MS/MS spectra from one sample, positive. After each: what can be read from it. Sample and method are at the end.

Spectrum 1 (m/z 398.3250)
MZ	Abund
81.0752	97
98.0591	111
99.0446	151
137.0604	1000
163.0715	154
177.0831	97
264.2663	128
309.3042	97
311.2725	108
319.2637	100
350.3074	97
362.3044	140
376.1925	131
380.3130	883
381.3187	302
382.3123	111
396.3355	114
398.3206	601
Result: Neutral losses: H2O to 380.3130, 2 H2O to 362.3044. Fragments with one fitting formula: 137.0604 C8H9O2+, 99.0446 C5H7O2+. tR 7.5 min.

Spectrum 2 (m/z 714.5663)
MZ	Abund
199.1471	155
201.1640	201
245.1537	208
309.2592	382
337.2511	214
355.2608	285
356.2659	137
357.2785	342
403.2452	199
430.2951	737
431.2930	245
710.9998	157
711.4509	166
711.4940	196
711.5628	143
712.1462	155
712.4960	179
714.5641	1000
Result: Tentative composition C44H76NO6+. tR 9.8 min.

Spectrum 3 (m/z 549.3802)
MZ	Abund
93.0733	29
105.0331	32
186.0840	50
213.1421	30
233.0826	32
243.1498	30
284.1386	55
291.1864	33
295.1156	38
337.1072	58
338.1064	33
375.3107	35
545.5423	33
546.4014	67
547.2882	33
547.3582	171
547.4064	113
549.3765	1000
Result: Tentative composition C32H53O7+. This scan alone may not settle the call. tR 7.2 min.

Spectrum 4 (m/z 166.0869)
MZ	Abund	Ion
84.9591	56
107.0590	100
120.0425	60
120.0803	1000	C8H10N+
120.1433	47
121.0810	47
125.9869	51
137.1059	51
143.0370	66
149.0760	58
150.0626	43
163.0260	88
164.0343	41
166.0860	592	C9H12NO2+ precursor
Result: Tentative composition C9H12NO2+. tR 0.5 min.
Ranked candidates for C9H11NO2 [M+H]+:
  Phenylalanine, NC(Cc1ccccc1)C(=O)O: 0.13
  none of these: 0.87

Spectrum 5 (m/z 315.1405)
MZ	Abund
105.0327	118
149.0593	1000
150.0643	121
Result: Ranked ion formulas (unconfirmed): C13H24NaO7+ (76% of fragment height). tR 12.0 min.

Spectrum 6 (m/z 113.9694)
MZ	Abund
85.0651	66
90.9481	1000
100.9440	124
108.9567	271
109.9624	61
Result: Likely inorganic or metal-containing ion. This scan alone may not settle the call. tR 12.6 min.

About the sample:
Sample origin: Homo sapiens
Mass spectrometer: maXis
Material: feces
Data set: Danone fermentation study
Keywords: fecal, fermentation, fermented foods
